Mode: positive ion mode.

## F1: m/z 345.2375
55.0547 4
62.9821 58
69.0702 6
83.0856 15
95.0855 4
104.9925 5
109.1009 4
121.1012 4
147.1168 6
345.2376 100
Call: Fragments with one fitting formula: 147.1168 C11H15+, 95.0855 C7H11+, 83.0856 C6H11+, 69.0702 C5H9+, 55.0547 C4H7+. RT 7.9 min.

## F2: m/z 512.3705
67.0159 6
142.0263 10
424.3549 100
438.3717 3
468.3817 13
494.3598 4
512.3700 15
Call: Ion formula probably C30H51NNaO4+. This ion alone may not settle the call. RT 8.0 min.

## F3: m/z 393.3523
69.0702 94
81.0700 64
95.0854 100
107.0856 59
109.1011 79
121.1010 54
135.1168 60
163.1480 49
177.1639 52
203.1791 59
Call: Peaks explained: 109.1011 C8H13+, 95.0854 C7H11+, 81.0700 C6H9+, 69.0702 C5H9+. Ion formula probably C29H45+. RT 8.0 min.

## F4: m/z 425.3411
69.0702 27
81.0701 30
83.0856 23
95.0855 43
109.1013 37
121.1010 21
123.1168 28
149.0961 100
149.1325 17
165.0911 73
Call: Peaks explained: 165.0911 C10H13O2+, 149.0961 C10H13O+, 95.0855 C7H11+. [M+H]+ of C29H44O2; a weak lead is alpha-Tocotrienol, CC(C)=CCCC(C)=CCCC(C)=CCCC1(C)CCc2c(C)c(O)c(C)c(C)c2O1 or something close to it. RT 8.1 min.
Ranked candidates: alpha-Tocotrienol, CC(C)=CCCC(C)=CCCC(C)=CCCC1(C)CCc2c(C)c(O)c(C)c(C)c2O1 as [M+H]+ 0.44 | C=C(CCC=C(C)CCC=C(C)CCC=C(C)C)CCc1c(C)c(O)c(C)c(C)c1O as [M+H]+ 0.07 | CC(C)=CCCC(C)=CCCC(C)=CCCC(C)(O)CCc1c(C)c(O)c(C)c(C)c1O as [M+H-H2O]+ 0.05 | C=CC(=C(C)CCC=C(C)CCCC(C)C)C1(C)CCc2c(C)c(O)c(C)c(C)c2O1 as [M+H]+ 0.04 | CC(C)=CCCC(C)=CCCC(C)=CCCC(C)(O)CCc1c(C)c(C)c(O)c(O)c1C as [M+H-H2O]+ 0.04 | other 0.36

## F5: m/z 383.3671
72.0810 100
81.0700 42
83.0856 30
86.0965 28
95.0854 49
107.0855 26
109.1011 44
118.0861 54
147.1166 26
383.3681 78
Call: Fragments with one fitting formula: 118.0861 C5H12NO2+, 109.1011 C8H13+, 95.0854 C7H11+, 81.0700 C6H9+, 72.0810 C4H10N+. RT 8.1 min.

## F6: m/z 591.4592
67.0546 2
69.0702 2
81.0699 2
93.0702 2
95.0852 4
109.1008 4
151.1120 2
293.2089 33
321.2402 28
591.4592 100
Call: Ranked ion formulas (unconfirmed): C34H64NaO6+, score 0.18. Fragments with one fitting formula: 109.1008 C8H13+, 95.0852 C7H11+, 81.0699 C6H9+, 69.0702 C5H9+, 67.0546 C5H7+. RT 8.1 min.

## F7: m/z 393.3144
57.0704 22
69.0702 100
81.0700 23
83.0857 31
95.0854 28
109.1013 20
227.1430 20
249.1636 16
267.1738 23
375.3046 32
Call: Ion formula C28H41O+; adduct and structure open. A better scan would help confirm this. RT 8.2 min.

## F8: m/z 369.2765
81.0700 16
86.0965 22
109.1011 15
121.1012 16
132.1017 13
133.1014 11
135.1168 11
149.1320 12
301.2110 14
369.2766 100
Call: Fragments with one fitting formula: 132.1017 C6H14NO2+, 121.1012 C9H13+, 109.1011 C8H13+, 86.0965 C5H12N+, 81.0700 C6H9+. Possible markers: 86.0965 (leucine or isoleucine immonium). RT 8.2 min.

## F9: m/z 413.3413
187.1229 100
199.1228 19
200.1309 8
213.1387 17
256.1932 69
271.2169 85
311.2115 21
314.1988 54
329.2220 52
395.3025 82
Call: Ion formula probably C28H45O2+. RT 8.2 min.

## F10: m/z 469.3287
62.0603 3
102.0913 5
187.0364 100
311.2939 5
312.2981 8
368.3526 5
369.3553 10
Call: Ion formula probably C28H46NaO4+. This ion alone may not settle the call. RT 8.3 min.

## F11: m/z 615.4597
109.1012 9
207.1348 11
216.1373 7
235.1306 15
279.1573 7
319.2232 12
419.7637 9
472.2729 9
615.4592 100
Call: Assigned ions: 319.2232 C18H32NaO3+, 235.1306 C12H20NaO3+, 207.1348 C11H20NaO2+, 109.1012 C8H13+. Ion formula probably C36H64NaO6+. RT 8.3 min.

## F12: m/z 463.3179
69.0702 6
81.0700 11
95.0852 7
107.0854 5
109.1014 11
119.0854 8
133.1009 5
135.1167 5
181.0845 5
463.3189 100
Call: Ion formula probably C29H44NaO3+. This ion alone may not settle the call. RT 8.3 min.

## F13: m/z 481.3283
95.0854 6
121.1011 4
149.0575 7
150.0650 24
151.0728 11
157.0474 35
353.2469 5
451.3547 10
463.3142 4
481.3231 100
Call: Ranked ion formulas (unconfirmed): C29H46NaO4+, score 0.15. Fragments with one fitting formula: 121.1011 C9H13+, 95.0854 C7H11+. RT 8.3 min.

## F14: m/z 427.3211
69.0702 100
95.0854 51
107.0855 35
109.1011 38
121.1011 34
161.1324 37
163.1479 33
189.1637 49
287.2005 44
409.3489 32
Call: Peaks explained: 95.0854 C7H11+, 69.0702 C5H9+. Ion formula probably C28H43O3+. RT 8.3 min.

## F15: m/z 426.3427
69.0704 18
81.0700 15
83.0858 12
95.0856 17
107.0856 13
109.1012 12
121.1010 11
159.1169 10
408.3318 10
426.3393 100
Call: Precursor loses H2O to 408.3318. Fragments with one fitting formula: 107.0856 C8H11+, 95.0856 C7H11+, 83.0858 C6H11+, 81.0700 C6H9+, 69.0704 C5H9+. RT 8.4 min.

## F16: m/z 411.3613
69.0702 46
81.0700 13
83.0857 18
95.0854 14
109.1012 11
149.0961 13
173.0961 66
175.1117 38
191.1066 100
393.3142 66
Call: Peaks explained: 173.0961 C12H13O+, 69.0702 C5H9+. Ion formula probably C29H47O+. RT 8.4 min.

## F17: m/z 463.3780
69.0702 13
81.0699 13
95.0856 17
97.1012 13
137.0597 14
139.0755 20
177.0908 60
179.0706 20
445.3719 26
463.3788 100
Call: Peaks explained: 179.0706 C10H11O3+, 177.0908 C11H13O2+. C29H51O4+; most likely C29H50O4 as [M+H]+. No structure assigned. RT 8.5 min.
Ranked candidates for C29H50O4 [M+H]+: CC1=C(C)C(=O)C2(CCC(C)(O)CCCC(C)CCCC(C)CCCC(C)C)OC2(C)C1=O 0.12 | Alpha-Tocospiro A, CC(=O)C1(O)C(C)=C(C)C(=O)C12CCC(C)(CCCC(C)CCCC(C)CCCC(C)C)O2 0.08 | CC1=C(CCC(C)(O)CCCC(C)CCCC(C)CCCC(C)C)C(=O)C2(C)OC2(C)C1=O 0.08 | CC(=O)C12OC(C)(CCCC(C)CCCC(C)CCCC(C)C)CCC1(O)C(=O)C(C)=C2C 0.06 | CC1=C(C)C(=O)C2(CCC(C)(CCCC(C)CCCC(C)CCCC(C)C)O2)C(C)(O)C1=O 0.04 | other 0.62

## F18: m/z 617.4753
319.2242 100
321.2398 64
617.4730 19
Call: Assigned ions: 321.2398 C18H34NaO3+, 319.2242 C18H32NaO3+. Ion formula probably C36H66NaO6+. RT 8.5 min.

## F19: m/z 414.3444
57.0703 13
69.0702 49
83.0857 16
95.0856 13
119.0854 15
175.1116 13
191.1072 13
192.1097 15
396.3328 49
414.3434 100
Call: Ion formula C28H45O2+; adduct and structure open. What was isolated is the M+1 isotope of that ion. RT 8.6 min.

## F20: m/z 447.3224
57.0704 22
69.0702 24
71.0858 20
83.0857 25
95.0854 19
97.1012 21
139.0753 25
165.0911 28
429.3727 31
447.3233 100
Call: Fragments with one fitting formula: 165.0911 C10H13O2+, 97.1012 C7H13+, 83.0857 C6H11+, 69.0702 C5H9+, 57.0704 C4H9+. RT 8.7 min.

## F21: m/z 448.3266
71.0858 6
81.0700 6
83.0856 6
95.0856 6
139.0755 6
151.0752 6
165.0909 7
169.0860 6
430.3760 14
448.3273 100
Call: Fragments with one fitting formula: 169.0860 C9H13O3+, 139.0755 C8H11O2+, 95.0856 C7H11+, 83.0856 C6H11+, 71.0858 C5H11+. RT 8.8 min.

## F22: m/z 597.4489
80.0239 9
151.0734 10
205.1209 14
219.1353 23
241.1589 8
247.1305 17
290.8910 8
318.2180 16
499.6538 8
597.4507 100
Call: Ion formula probably C36H62NaO5+. This ion alone may not settle the call. RT 8.9 min.

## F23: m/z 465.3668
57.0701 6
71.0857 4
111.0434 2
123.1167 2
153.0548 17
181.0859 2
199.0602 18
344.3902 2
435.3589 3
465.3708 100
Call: Fragments with one fitting formula: 153.0548 C8H9O3+, 123.1167 C9H15+, 71.0857 C5H11+, 57.0701 C4H9+. RT 9.0 min.

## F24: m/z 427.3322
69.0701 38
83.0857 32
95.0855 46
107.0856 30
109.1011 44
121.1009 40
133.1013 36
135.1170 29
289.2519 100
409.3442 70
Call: Fragments with one fitting formula: 133.1013 C10H13+, 121.1009 C9H13+, 109.1011 C8H13+, 95.0855 C7H11+, 69.0701 C5H9+. RT 9.2 min.

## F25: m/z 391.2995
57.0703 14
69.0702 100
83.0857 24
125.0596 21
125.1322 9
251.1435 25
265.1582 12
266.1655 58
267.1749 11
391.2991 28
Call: Fragments with one fitting formula: 125.1322 C9H17+, 125.0596 C7H9O2+, 83.0857 C6H11+, 69.0702 C5H9+, 57.0703 C4H9+. RT 9.5 min.

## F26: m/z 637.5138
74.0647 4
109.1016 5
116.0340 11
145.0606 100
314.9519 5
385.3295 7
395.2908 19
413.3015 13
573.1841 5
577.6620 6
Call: Ranked ion formulas (unconfirmed): C37H69N2O6+, score 0.28. Fragments with one fitting formula: 145.0606 C5H9N2O3+, 116.0340 C4H6NO3+, 109.1016 C8H13+. RT 10.0 min.

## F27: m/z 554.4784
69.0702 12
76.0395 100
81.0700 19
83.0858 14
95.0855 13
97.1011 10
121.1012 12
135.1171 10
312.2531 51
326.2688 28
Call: Main product ions: 312.2531 C18H34NO3+, 76.0395 C2H6NO2+. [M+H]+ of C33H63NO5; a weak lead is CC(C)CCCCCCCCCCCC(=O)OC(CCCCCCCCCCC(C)C)CC(=O)NCC(=O)O or something close to it. Likely class: Carboxylic acids and derivatives. RT 10.0 min.
Ranked candidates for C33H63NO5 [M+H]+: Topostin B-553, CCCCCCCCCCCCCC(CC(=O)NCC(=O)O)OC(=O)CCCCCCCCCCCC(C)C 0.15 | CC(C)CCCCCCCCCCCC(=O)OC(CCCCCCCCCCC(C)C)CC(=O)NCC(=O)O 0.12 | other 0.73

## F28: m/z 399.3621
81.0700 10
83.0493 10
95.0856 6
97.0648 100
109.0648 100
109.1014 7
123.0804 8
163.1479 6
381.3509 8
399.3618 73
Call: Main product ions: 381.3509 C28H45+, 123.0804 C8H11O+, 109.0648 C7H9O+, 97.0648 C6H9O+, 83.0493 C5H7O+, 81.0700 C6H9+. Tentatively campest-4-en-3-one, CC(C)C(C)CCC(C)C1CCC2C3CCC4=CC(=O)CCC4(C)C3CCC12C (C28H46O, [M+H]+). RT 10.2 min.
Ranked candidates for C28H46O [M+H]+: campest-4-en-3-one, CC(C)C(C)CCC(C)C1CCC2C3CCC4=CC(=O)CCC4(C)C3CCC12C 0.68 | CCC(C)CCCC(C)C1CCC2C3CCC4=CC(=O)CCC4(C)C3CCC12C 0.03 | other 0.29

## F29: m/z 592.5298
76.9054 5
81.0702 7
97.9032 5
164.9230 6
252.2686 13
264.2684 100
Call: Main product ions: 264.2684 C18H34N+, 252.2686 C17H34N+, 81.0702 C6H9+. Ion formula probably C37H70NO4+. RT 10.3 min.

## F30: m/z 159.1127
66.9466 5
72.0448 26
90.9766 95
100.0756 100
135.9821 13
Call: C7H15N2O2+; most likely C7H14N2O2 as [M+H]+. No structure assigned. This ion alone may not settle the call. RT 11.7 min.

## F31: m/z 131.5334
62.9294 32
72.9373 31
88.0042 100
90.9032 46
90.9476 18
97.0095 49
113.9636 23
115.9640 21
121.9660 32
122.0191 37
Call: Likely inorganic or metal-containing ion. A better scan would help confirm this. RT 12.0 min.

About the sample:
Source given for the study: environmental samples
Mass spectrometer: Q Exactive
Method: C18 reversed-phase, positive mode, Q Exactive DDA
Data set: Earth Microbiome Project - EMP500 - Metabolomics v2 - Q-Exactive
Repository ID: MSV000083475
